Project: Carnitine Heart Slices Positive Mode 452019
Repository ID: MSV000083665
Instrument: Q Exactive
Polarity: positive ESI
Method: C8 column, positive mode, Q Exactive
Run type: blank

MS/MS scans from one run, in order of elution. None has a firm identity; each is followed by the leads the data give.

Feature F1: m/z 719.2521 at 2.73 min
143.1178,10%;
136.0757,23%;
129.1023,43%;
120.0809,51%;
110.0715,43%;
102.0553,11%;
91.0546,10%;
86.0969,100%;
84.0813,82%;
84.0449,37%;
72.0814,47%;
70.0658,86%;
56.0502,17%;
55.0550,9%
Fragments with one fitting formula: 143.1178 C7H15N2O+, 136.0757 C8H10NO+, 129.1023 C6H13N2O+, 120.0809 C8H10N+, 110.0715 C5H8N3+, 102.0553 C4H8NO2+, 91.0546 C7H7+, 86.0969 C5H12N+, 84.0813 C5H10N+, 84.0449 C4H6NO+, 72.0814 C4H10N+, 70.0658 C4H8N+, 56.0502 C3H6N+. Possible markers: 136.0757 (tyrosine immonium), 120.0809 (phenylalanine immonium), 110.0715 (histidine immonium).

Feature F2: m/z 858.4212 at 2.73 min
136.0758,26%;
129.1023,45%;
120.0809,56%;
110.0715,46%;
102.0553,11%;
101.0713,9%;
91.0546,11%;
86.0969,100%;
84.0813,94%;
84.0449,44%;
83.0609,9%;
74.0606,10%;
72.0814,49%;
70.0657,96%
Fragments with one fitting formula: 136.0758 C8H10NO+, 129.1023 C6H13N2O+, 120.0809 C8H10N+, 110.0715 C5H8N3+, 102.0553 C4H8NO2+, 101.0713 C4H9N2O+, 91.0546 C7H7+, 86.0969 C5H12N+, 84.0813 C5H10N+, 84.0449 C4H6NO+, 83.0609 C4H7N2+, 74.0606 C3H8NO+, 72.0814 C4H10N+, 70.0657 C4H8N+. Possible markers: 136.0758 (tyrosine immonium), 120.0809 (phenylalanine immonium), 110.0715 (histidine immonium).

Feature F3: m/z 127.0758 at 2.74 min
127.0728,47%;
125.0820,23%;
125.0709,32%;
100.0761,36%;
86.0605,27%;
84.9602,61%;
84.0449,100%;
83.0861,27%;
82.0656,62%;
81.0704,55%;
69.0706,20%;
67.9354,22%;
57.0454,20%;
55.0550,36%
Precursor loses CO2 to 83.0861, CH2O2 to 81.0704. Fragments with one fitting formula: 86.0605 C4H8NO+, 84.0449 C4H6NO+, 83.0861 C6H11+, 82.0656 C5H8N+, 81.0704 C6H9+, 69.0706 C5H9+, 57.0454 C2H5N2+. Possible markers: 84.0449 (glutamate or glutamine fragment).

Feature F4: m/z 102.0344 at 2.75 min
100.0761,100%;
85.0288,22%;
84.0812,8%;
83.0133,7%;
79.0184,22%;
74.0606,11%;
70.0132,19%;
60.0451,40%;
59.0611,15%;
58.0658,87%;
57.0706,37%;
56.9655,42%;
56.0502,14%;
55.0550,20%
Unassigned.

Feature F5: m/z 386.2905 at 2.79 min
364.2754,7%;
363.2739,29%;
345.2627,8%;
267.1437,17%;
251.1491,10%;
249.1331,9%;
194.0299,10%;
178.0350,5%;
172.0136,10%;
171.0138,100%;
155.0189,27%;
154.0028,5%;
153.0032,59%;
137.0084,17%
Tentative composition C21H40NO5+. This scan alone may not settle the call. Some main peaks are unassigned, so the spectrum may be mixed.

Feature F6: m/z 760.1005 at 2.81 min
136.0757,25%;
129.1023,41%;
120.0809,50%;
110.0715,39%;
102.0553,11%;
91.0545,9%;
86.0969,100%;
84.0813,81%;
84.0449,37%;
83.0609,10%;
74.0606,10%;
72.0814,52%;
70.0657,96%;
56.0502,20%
Fragments with one fitting formula: 136.0757 C8H10NO+, 129.1023 C6H13N2O+, 120.0809 C8H10N+, 110.0715 C5H8N3+, 102.0553 C4H8NO2+, 91.0545 C7H7+, 86.0969 C5H12N+, 84.0813 C5H10N+, 84.0449 C4H6NO+, 83.0609 C4H7N2+, 74.0606 C3H8NO+, 72.0814 C4H10N+, 70.0657 C4H8N+, 56.0502 C3H6N+. Possible markers: 136.0757 (tyrosine immonium), 120.0809 (phenylalanine immonium), 110.0715 (histidine immonium).

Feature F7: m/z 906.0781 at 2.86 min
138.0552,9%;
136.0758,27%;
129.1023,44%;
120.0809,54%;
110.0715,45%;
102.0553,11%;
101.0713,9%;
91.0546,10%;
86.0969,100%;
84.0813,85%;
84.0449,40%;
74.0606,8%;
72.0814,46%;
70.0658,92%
Fragments with one fitting formula: 138.0552 C7H8NO2+, 136.0758 C8H10NO+, 129.1023 C6H13N2O+, 120.0809 C8H10N+, 110.0715 C5H8N3+, 102.0553 C4H8NO2+, 101.0713 C4H9N2O+, 91.0546 C7H7+, 86.0969 C5H12N+, 84.0813 C5H10N+, 84.0449 C4H6NO+, 74.0606 C3H8NO+, 72.0814 C4H10N+, 70.0658 C4H8N+. Possible markers: 136.0758 (tyrosine immonium), 120.0809 (phenylalanine immonium), 110.0715 (histidine immonium).

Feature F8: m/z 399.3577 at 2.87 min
380.3133,12%;
379.3130,12%;
311.2933,16%;
297.2971,14%;
296.2942,100% [C19H38NO+];
199.0731,8%;
95.0857,8% [C7H11+];
81.0704,13% [C6H9+];
71.0860,14% [C5H11+];
69.0706,10% [C5H9+];
69.0454,8% [C3H5N2+];
67.0549,7% [C5H7+];
57.0706,22% [C4H9+];
55.0550,10% [C4H7+]
Likely pendecamaine, CCCCCCCCCCCCCCCC(=O)NCCC[N+](C)(C)CC(=O)[O-] or a close isomer (C23H46N2O3, [M+H]+).
Structure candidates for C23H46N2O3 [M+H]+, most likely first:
82% pendecamaine, CCCCCCCCCCCCCCCC(=O)NCCC[N+](C)(C)CC(=O)[O-]
18% something else

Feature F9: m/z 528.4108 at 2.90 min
511.3824,19%;
371.2283,9% [C16H35O9+];
229.2157,12% [C14H29O2+];
177.1121,22% [C8H17O4+];
133.0859,50% [C6H13O3+];
117.0912,8% [C6H13O2+];
89.0601,100% [C4H9O2+];
87.0444,20% [C4H7O2+];
86.0967,10%;
85.1015,26% [C6H13+];
73.0654,8% [C4H9O+];
71.0861,33% [C5H11+];
59.0498,10% [C3H7O+];
57.0706,38% [C4H9+]
[M+NH4]+ of C26H54O9; a weak lead is CCCCCCCCCCOCCOCCOCCOCCOCCOCCOCCOCCO or something close to it. Likely class: Organooxygen compounds.
Structure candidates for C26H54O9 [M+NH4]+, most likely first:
70% CCCCCCCCCCOCCOCCOCCOCCOCCOCCOCCOCCO
30% something else

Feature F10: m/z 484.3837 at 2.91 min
468.3597,7%;
467.3571,30% [C24H51O8+ loss of NH3];
327.2016,14% [C14H31O8+];
273.2410,8%;
229.2154,9%;
177.1122,23% [C8H17O4+];
133.0860,52% [C6H13O3+];
89.0601,100% [C4H9O2+];
87.0445,9% [C4H7O2+];
86.0969,13%;
85.1016,33% [C6H13+];
71.0861,30% [C5H11+];
70.0656,7%;
57.0706,39% [C4H9+]
[M+NH4]+ of C24H50O8; a weak lead is CCCCCCCCCCOCCOCCOCCOCCOCCOCCOCCO or something close to it. Likely class: Organooxygen compounds.
Structure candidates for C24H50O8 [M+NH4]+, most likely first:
66% CCCCCCCCCCOCCOCCOCCOCCOCCOCCOCCO
34% something else

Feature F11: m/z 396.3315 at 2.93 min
394.3284,10%;
380.3097,17%;
379.3066,83% [C20H43O6+ loss of NH3];
239.1484,34% [C10H23O6+];
177.1122,13% [C8H17O4+];
133.0859,48% [C6H13O3+];
95.0860,8% [C7H11+];
89.0601,100% [C4H9O2+];
87.0445,8% [C4H7O2+];
85.1015,28% [C6H13+];
71.0861,32% [C5H11+];
69.0706,9% [C5H9+];
69.0454,9%;
57.0706,37% [C4H9+]
[M+NH4]+ of C20H42O6; a weak lead is 2-[2-[2-[2-(2-decoxyethoxy)ethoxy]ethoxy]ethoxy]ethanol, CCCCCCCCCCOCCOCCOCCOCCOCCO or something close to it. Likely class: Organooxygen compounds.
Structure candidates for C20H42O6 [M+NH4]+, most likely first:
50% 2-[2-[2-[2-(2-decoxyethoxy)ethoxy]ethoxy]ethoxy]ethanol, CCCCCCCCCCOCCOCCOCCOCCOCCO
6% CCCCC(C)CCCCOCCOCCOCCOCCOCCO
5% CCCCCCC(C)CCOCCOCCOCCOCCOCCO
4% CC(C)CCCCCCCOCCOCCOCCOCCOCCO
4% CCCCCC(C)CCCOCCOCCOCCOCCOCCO
31% something else

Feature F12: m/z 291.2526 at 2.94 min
274.0913,17%;
267.1431,12%;
232.0816,16%;
171.0139,61%;
155.0192,17%;
153.0032,26%;
151.0964,49% [C6H15O4+];
133.0858,18%;
121.0285,20%;
89.0601,100%;
85.1017,36% [C6H13+];
81.0704,10% [C6H9+];
71.0861,48% [C5H11+];
57.0706,62% [C4H9+]
Ion C16H35O4+, likely [M+H]+ of C16H34O4; structure open. Likely class: Organooxygen compounds.
Structure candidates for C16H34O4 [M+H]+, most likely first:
30% 2-[2-(2-decoxyethoxy)ethoxy]ethanol, CCCCCCCCCCOCCOCCOCCO
5% 2-[2-[2-(3-methylnonoxy)ethoxy]ethoxy]ethanol, CCCCCCC(C)CCOCCOCCOCCO
3% 2-[2-[2-(7-methylnonoxy)ethoxy]ethoxy]ethanol, CCC(C)CCCCCCOCCOCCOCCO
62% something else

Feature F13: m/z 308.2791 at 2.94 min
291.2523,40% [C16H35O4+ loss of NH3];
274.0915,47%;
151.0964,89% [C6H15O4+];
133.0858,25%;
121.0285,39%;
95.0862,21% [C7H11+];
89.0601,100%;
85.1016,23% [C6H13+];
81.0705,24% [C6H9+];
71.0861,48% [C5H11+];
69.0705,27% [C5H9+];
59.0498,40% [C3H7O+];
57.0706,56% [C4H9+];
55.0550,20% [C4H7+]
Tentative composition C16H38NO4+.
Structure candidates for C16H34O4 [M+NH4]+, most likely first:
43% 2-[2-(2-decoxyethoxy)ethoxy]ethanol, CCCCCCCCCCOCCOCCOCCO
57% something else

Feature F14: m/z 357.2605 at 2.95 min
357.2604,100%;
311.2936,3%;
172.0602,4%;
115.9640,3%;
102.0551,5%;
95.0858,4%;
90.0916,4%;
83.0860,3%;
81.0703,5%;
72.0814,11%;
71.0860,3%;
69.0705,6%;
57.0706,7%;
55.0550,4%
Fragments with one fitting formula: 102.0551 C4H8NO2+, 95.0858 C7H11+, 90.0916 C4H12NO+, 83.0860 C6H11+, 81.0703 C6H9+, 72.0814 C4H10N+, 71.0860 C5H11+, 69.0705 C5H9+.

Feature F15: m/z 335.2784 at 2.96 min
333.3311,16%;
195.1230,27% [C8H19O5+];
133.0861,28%;
95.0859,30% [C7H11+];
91.0547,19% [C7H7+];
89.0601,100%;
85.1017,32% [C6H13+];
83.0860,14% [C6H11+];
81.0704,29% [C6H9+];
71.0861,38% [C5H11+];
69.0704,21% [C5H9+];
67.0548,22% [C5H7+];
57.0706,49% [C4H9+];
55.0550,18% [C4H7+]
Tentative composition C18H39O5+.

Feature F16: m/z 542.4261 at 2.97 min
525.4022,18% [C27H57O9+ loss of NH3];
371.2256,10%;
243.2316,12% [C15H31O2+];
177.1121,19% [C8H17O4+];
133.0859,56% [C6H13O3+];
117.0909,8% [C6H13O2+];
89.0601,100% [C4H9O2+];
87.0445,11% [C4H7O2+];
86.0969,8%;
85.1015,19% [C6H13+];
73.0653,8% [C4H9O+];
71.0860,28% [C5H11+];
57.0706,45% [C4H9+];
55.0550,7% [C4H7+]
[M+NH4]+ of C27H56O9; a weak lead is CCCCCCCCCCCOCCOCCOCCOCCOCCOCCOCCOCCO or something close to it. Likely class: Organooxygen compounds.
Structure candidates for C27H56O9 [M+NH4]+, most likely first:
58% CCCCCCCCCCCOCCOCCOCCOCCOCCOCCOCCOCCO
42% something else

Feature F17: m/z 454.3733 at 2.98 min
438.3526,8%;
437.3468,32% [C23H49O7+ loss of NH3];
283.1743,18%;
243.2307,11%;
177.1124,19% [C8H17O4+];
133.0859,46% [C6H13O3+];
95.0859,7% [C7H11+];
89.0601,100% [C4H9O2+];
87.0445,11% [C4H7O2+];
85.1016,22% [C6H13+];
71.0861,30% [C5H11+];
69.0704,8% [C5H9+];
59.0498,8% [C3H7O+];
57.0706,41% [C4H9+]
[M+NH4]+ of C23H48O7; a weak lead is CCCCCCCCCCCOCCOCCOCCOCCOCCOCCO or something close to it.
Structure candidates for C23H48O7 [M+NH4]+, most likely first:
65% CCCCCCCCCCCOCCOCCOCCOCCOCCOCCO
35% something else

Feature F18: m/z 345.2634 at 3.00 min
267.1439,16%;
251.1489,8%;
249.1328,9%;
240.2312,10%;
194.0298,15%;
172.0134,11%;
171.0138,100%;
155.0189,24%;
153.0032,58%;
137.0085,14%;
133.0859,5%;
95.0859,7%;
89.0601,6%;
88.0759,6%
Fragments with one fitting formula: 133.0859 C6H13O3+, 95.0859 C7H11+, 89.0601 C4H9O2+, 88.0759 C4H10NO+.

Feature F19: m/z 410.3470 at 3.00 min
394.3242,8%;
393.3200,44% [C21H45O6+ loss of NH3];
239.1484,31% [C10H23O6+];
177.1117,9%;
133.0859,49%;
95.0860,8% [C7H11+];
89.0601,100%;
87.0443,11% [C4H7O2+];
85.1016,21% [C6H13+];
81.0704,8% [C6H9+];
71.0861,25% [C5H11+];
69.0705,9% [C5H9+];
59.0498,9% [C3H7O+];
57.0706,43% [C4H9+]
[M+NH4]+ of C21H44O6; a weak lead is 2-[2-[2-[2-(2-undecoxyethoxy)ethoxy]ethoxy]ethoxy]ethanol, CCCCCCCCCCCOCCOCCOCCOCCOCCO or something close to it. Likely class: Organooxygen compounds.
Structure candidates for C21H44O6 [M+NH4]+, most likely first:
55% 2-[2-[2-[2-(2-undecoxyethoxy)ethoxy]ethoxy]ethoxy]ethanol, CCCCCCCCCCCOCCOCCOCCOCCOCCO
6% CC(C)CCCCCCCCOCCOCCOCCOCCOCCO
5% CCCCCCCC(C)CCOCCOCCOCCOCCOCCO
5% CCC(C)CCCCCCCOCCOCCOCCOCCOCCO
29% something else

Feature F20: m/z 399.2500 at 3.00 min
311.2936,65%;
309.2787,20%;
299.1611,47% [C12H28O6P+];
296.2943,37%;
199.0728,78% [C6H16O5P+];
101.0964,24% [C6H13O+];
98.9844,20% [H4O4P+];
95.0858,19% [C7H11+];
83.0860,34% [C6H11+];
81.0704,21% [C6H9+];
71.0861,24% [C5H11+];
69.0705,26% [C5H9+];
57.0706,100% [C4H9+];
55.0550,37% [C4H7+]
[M+H]+ of C18H39O7P; a weak lead is Tri(butoxyethyl)phosphate, CCCCOCCOP(=O)(OCCOCCCC)OCCOCCCC or something close to it.
Structure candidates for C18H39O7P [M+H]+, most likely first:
41% Tri(butoxyethyl)phosphate, CCCCOCCOP(=O)(OCCOCCCC)OCCOCCCC
59% something else

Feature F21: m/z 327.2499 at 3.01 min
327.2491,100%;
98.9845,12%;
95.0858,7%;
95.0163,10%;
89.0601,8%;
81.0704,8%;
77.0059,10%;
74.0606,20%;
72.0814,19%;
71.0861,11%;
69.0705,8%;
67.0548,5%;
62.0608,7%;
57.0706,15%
Fragments with one fitting formula: 95.0858 C7H11+, 89.0601 C4H9O2+, 81.0704 C6H9+, 74.0606 C3H8NO+, 72.0814 C4H10N+, 71.0861 C5H11+, 69.0705 C5H9+, 67.0548 C5H7+, 57.0706 C4H9+. Possible markers: 89.0601 (polyethylene glycol unit).

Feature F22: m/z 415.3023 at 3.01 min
415.3025,100% [C21H44NaO6+ (precursor)];
311.2934,6%;
297.2787,7% [C19H37O2+];
263.2361,8%;
155.0102,13%;
129.0909,10% [C7H13O2+];
123.0241,36%;
119.0856,16% [C9H11+];
98.9846,9%;
95.0859,12% [C7H11+];
89.0602,7%;
81.0704,14% [C6H9+];
67.0549,10% [C5H7+];
57.0706,8% [C4H9+]
Ion formula C21H44NaO6+; adduct and structure open. Another ion of the same compound would help confirm this.

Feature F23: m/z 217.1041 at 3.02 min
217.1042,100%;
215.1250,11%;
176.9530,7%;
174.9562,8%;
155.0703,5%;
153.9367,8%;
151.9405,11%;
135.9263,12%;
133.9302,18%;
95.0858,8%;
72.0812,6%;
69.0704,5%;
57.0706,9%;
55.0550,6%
Tentative composition C8H18NaO5+. This spectrum alone may not be enough to confirm it.

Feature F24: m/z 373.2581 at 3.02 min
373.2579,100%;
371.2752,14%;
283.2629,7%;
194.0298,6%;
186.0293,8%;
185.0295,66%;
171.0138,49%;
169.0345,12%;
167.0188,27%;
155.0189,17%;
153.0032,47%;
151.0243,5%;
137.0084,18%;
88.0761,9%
Fragments with one fitting formula: 88.0761 C4H10NO+.

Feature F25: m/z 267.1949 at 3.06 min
265.2523,31%;
136.0618,36%;
109.1013,56% [C8H13+];
98.9845,100%;
97.1016,34% [C7H13+];
95.0859,96% [C7H11+];
93.0702,45% [C7H9+];
83.0860,44% [C6H11+];
81.0705,79% [C6H9+];
71.0861,33% [C5H11+];
69.0705,72% [C5H9+];
67.0549,57% [C5H7+];
57.0706,77% [C4H9+];
55.0550,51% [C4H7+]
Ion formula C16H27O3+; adduct and structure open. This scan alone may not settle the call.

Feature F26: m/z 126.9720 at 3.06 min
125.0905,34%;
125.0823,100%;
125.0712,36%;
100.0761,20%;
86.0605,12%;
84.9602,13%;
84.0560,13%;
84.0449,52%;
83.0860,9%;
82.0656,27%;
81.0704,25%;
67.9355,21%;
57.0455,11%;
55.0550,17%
Unassigned.

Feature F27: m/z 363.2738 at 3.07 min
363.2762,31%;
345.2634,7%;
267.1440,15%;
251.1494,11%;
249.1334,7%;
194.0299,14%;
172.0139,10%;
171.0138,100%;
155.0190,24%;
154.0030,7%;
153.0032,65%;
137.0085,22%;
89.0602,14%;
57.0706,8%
Fragments with one fitting formula: 89.0602 C4H9O2+, 57.0706 C4H9+.

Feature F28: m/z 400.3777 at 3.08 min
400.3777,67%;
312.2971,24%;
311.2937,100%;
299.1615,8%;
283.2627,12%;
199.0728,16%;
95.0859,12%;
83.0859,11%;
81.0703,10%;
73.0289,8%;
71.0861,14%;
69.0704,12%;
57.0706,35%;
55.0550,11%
Ranked ion formulas (unconfirmed): C24H50NO3+ 0.69. The first would be C24H49NO3 as [M+H]+. Assuming C24H50NO3+: main product ions: 311.2937 C20H39O2+, 283.2627 C18H35O2+, 95.0859 C7H11+, 83.0859 C6H11+, 81.0703 C6H9+, 73.0289 C3H5O2+, 71.0861 C5H11+, 69.0704 C5H9+, 57.0706 C4H9+, 55.0550 C4H7+.

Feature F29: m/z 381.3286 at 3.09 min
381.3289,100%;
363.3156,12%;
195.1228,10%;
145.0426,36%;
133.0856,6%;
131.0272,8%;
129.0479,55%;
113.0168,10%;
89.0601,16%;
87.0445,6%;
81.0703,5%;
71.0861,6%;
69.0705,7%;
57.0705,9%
Fragments with one fitting formula: 89.0601 C4H9O2+, 87.0445 C4H7O2+, 81.0703 C6H9+, 71.0861 C5H11+, 69.0705 C5H9+, 57.0705 C4H9+. Possible markers: 89.0601 (polyethylene glycol unit).
